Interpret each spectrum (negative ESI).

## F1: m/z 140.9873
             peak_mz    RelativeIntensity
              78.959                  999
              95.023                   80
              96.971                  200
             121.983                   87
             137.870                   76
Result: Likely inorganic or metal-containing ion. Estimated probability 0.65. tR 800 s. CE 53.

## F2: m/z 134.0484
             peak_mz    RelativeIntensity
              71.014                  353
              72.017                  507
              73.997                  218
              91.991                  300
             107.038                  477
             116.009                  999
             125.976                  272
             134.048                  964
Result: Losses from the precursor: HCN to 107.038. The spectrum may be mixed. tR 816 s. CE 53.

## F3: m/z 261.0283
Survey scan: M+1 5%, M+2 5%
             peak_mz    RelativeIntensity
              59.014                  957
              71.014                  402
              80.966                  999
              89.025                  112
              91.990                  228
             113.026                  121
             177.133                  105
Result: Candidate ion formulas, none certain: C6H13O9S- 0.86. Top candidate: [M-H]- of C6H14O9S. Under C6H13O9S-: fragment formulas: 89.025 C3H5O3-, 80.966 HO3S-, 71.014 C3H3O2-, 59.014 C2H3O2-. Losses from the precursor: C6H12O6 to 80.966. tR 742 s. CE 53.

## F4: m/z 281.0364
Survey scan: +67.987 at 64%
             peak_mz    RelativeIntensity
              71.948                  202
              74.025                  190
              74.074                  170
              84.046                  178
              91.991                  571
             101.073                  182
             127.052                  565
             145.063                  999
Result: By mass alone: 84.046 C4H6NO-, 74.025 C2H4NO2-. Commonly read as 74.025 (glycinate), though other structures fit. tR 707 s. CE 53.

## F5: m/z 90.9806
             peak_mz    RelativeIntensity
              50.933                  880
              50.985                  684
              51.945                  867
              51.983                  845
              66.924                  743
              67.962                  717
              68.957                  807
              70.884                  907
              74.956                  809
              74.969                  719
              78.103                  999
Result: Likely inorganic or metal-containing ion. Estimated probability 0.65. The spectrum may be mixed. tR 762 s. CE 53.

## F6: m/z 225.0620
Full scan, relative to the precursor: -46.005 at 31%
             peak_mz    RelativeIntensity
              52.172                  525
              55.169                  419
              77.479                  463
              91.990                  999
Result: Ion formula probably C7H13O8-. Another ion of the same compound would help confirm this. Some main peaks are unassigned, so the spectrum may be mixed. tR 730 s. CE 53.

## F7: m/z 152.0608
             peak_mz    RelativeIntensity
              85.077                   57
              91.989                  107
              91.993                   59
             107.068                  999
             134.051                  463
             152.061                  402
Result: Losses from the precursor: H2O to 134.051. By mass alone: 85.077 C4H9N2-. tR 690 s. CE 53.

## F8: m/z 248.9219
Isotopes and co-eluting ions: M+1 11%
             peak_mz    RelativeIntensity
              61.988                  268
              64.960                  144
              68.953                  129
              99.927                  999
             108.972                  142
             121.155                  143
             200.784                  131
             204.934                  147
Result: Likely inorganic or metal-containing ion. Estimated probability 0.65. tR 633 s. CE 53.

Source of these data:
MS platform: Thermo Q Exactive Orbitrap
Study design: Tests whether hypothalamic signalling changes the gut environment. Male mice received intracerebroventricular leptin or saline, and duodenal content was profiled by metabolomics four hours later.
Run type: pooled QC
This injection: material: Duodenum; treatment group: Quality Control; sample source: Quality Control; chromatography: HILIC; Merck SeQuant ZIC-HILIC (150 x 2.1 mm, 5 µm)
Dataset: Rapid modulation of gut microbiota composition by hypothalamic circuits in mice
